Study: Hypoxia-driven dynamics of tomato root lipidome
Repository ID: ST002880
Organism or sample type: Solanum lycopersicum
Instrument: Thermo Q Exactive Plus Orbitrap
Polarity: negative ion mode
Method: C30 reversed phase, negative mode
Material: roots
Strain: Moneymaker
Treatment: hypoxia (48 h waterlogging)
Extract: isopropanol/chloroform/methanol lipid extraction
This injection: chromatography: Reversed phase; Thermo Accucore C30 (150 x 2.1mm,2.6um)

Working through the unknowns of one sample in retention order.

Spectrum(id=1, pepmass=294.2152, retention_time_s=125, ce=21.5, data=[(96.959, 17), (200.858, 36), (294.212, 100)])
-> Ion formula probably C18H29O3-. The selected precursor is its M+1 isotope peak. The spectrum may be mixed.

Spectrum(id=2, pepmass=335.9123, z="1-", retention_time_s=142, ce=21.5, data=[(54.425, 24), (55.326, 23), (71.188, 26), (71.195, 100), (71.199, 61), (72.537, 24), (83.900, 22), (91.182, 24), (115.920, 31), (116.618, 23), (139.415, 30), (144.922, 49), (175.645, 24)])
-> Reads as inorganic or metal-containing ion. This scan alone may not settle the call.

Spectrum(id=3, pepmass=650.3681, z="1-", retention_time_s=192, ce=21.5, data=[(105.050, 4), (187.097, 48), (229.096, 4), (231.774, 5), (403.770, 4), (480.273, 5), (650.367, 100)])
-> Candidate ion formulas, none certain: C31H57NO11P- (score 0.34, explains 64%).

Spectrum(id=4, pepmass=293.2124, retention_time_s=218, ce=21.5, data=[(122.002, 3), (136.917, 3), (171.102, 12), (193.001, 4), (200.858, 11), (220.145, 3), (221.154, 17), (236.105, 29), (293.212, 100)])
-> Ion formula probably C18H29O3-. The call may need more than this one scan.

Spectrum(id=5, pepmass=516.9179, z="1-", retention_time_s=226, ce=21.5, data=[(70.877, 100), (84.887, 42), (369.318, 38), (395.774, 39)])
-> Reads as inorganic or metal-containing ion.

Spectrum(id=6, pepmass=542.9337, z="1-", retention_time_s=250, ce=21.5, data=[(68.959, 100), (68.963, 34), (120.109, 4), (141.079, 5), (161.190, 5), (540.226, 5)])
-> Reads as inorganic or metal-containing ion.

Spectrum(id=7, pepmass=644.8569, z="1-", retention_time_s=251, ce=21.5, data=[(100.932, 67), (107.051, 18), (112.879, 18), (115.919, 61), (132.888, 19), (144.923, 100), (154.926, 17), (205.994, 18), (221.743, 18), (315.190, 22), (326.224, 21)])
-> Reads as inorganic or metal-containing ion.

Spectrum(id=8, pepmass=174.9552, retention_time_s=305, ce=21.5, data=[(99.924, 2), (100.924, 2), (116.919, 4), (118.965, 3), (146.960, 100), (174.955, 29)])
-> Reads as inorganic or metal-containing ion.

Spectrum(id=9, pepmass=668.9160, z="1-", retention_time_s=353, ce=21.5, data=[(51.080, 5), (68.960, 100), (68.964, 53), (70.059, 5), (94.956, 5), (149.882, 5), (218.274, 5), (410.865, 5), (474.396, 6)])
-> Reads as inorganic or metal-containing ion.

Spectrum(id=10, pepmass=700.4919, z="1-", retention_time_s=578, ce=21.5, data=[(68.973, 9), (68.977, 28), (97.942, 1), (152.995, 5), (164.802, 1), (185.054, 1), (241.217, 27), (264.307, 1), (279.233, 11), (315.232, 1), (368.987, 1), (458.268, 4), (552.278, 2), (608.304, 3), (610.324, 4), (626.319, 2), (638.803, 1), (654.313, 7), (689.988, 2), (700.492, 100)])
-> Likely formula C38H72NO8P ([M-H]-, ion C38H71NO8P-).
Peaks: m/z 152.995 C3H6O5P- | m/z 241.217 C15H29O2- | m/z 279.233 C18H31O2- | m/z 315.232 C21H31O2- | m/z 458.268 C23H41NO6P- | m/z 700.492 C38H71NO8P- (precursor)

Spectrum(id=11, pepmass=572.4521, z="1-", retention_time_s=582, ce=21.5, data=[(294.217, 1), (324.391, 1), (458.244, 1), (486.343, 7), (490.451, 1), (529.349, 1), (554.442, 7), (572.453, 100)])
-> Mass differences fit H2O to 554.442. Candidate ion formulas, none certain: C32H62NO7- (score 0.77, explains 50%). The first would be C32H63NO7 as [M-H]-. If C32H62NO7-: fragment formulas: 554.442 C32H60NO6-, 486.343 C26H48NO7-.

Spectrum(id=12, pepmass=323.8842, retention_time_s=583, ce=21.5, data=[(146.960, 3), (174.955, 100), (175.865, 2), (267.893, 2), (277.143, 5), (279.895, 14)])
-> Reads as inorganic or metal-containing ion.

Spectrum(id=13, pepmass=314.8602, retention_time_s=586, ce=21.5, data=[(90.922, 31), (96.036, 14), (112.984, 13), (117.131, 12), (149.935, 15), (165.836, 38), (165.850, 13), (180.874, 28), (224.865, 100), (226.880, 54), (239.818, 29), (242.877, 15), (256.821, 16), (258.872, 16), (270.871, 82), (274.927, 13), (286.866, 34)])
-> Reads as inorganic or metal-containing ion.

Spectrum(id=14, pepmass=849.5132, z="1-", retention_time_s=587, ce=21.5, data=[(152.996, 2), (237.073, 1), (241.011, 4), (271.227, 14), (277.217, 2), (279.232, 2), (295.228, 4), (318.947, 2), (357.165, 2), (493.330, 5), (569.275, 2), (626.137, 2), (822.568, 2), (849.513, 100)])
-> Likely formula C43H79O14P ([M-H]-, ion C43H78O14P-). Class: Glycerophospholipids.
Peaks: m/z 152.996 C3H6O5P- | m/z 241.011 C6H10O8P- | m/z 271.227 C16H31O3- | m/z 277.217 C18H29O2- | m/z 279.232 C18H31O2- | m/z 295.228 C18H31O3- | m/z 357.165 C28H21- | m/z 493.330 C25H50O7P- | m/z 849.513 C43H78O14P- (precursor)

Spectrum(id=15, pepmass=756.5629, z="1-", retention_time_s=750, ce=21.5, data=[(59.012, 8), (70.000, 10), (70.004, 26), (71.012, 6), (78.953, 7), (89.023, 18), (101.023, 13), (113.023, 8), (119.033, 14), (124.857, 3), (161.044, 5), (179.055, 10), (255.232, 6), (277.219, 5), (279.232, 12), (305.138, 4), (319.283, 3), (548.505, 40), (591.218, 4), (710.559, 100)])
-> Ion formula C42H78NO10-; adduct and structure open.

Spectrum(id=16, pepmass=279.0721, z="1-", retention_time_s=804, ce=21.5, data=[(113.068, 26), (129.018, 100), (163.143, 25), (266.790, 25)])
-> Ion formula C10H15O9-; adduct and structure open. This scan alone may not settle the call.
